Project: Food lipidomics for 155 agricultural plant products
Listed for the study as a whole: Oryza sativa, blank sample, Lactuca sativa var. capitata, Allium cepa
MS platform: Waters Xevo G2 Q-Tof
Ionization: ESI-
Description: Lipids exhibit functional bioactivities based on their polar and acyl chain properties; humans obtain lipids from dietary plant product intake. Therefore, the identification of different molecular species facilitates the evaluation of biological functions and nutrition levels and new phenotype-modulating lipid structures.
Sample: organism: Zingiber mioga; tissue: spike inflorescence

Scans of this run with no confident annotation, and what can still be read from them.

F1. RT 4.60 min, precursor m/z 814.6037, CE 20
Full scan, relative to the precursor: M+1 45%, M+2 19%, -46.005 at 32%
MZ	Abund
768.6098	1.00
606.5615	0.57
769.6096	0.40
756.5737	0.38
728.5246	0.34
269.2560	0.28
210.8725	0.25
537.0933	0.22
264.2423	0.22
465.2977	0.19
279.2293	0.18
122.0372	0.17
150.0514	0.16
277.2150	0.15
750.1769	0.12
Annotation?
Best ion formula, uncertain: C45H84NO11-.

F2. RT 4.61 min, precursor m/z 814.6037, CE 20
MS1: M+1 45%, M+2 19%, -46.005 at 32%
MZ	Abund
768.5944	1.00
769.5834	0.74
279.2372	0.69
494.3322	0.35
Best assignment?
Best ion formula, uncertain: C45H84NO11-.
Peak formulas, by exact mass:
- 494.3322 C24H48NO9-
- 768.5944 C44H82NO9-
- 769.5834 C44H81O10-

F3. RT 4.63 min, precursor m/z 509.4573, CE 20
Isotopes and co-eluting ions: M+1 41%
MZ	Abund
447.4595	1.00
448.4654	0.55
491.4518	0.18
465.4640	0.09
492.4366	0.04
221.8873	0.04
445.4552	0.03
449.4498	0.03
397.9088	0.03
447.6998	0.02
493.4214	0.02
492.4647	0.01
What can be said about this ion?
Formula candidates: C32H61O4- (46% of fragment height). If right, neutral C32H62O4, [M-H]-.

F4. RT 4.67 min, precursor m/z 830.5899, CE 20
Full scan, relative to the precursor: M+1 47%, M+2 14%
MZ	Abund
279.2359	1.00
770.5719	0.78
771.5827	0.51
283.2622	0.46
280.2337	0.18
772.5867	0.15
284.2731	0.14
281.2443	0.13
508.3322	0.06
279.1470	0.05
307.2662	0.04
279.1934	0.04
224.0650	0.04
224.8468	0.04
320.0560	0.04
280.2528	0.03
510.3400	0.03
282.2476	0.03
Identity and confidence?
Ion formula C45H85NO10P-; adduct and structure open.

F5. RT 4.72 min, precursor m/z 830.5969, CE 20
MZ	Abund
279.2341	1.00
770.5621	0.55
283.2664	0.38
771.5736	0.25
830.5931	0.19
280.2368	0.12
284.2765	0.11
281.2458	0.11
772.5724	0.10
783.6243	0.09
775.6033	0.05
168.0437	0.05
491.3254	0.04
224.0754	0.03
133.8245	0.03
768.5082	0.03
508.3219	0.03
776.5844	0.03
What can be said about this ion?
Ion formula C45H85NO10P-; adduct and structure open. This scan alone may not settle the call.

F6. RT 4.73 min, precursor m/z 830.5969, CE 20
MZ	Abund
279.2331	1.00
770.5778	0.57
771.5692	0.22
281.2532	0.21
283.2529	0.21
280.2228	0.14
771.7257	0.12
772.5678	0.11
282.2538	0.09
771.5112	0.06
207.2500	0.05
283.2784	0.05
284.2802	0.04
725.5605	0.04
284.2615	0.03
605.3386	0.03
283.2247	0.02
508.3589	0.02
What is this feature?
Ion formula C45H85NO10P-; adduct and structure open. This scan alone may not settle the call.

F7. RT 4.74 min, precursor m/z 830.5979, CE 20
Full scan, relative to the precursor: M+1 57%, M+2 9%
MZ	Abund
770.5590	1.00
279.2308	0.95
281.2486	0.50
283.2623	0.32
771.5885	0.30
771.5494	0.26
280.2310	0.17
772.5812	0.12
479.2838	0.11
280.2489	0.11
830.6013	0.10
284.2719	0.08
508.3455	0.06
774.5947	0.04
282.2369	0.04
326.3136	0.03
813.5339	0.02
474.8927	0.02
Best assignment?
Ion formula C45H85NO10P-; adduct and structure open. This scan alone may not settle the call.

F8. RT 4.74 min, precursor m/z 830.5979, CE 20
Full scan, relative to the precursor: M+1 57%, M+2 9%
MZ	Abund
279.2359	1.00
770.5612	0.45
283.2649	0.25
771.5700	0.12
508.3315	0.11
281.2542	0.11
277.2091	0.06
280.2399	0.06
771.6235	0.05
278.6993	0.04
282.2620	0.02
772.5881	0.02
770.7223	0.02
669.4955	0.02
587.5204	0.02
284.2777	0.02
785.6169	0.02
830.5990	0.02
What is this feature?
Ion formula C45H85NO10P-; adduct and structure open. This scan alone may not settle the call.
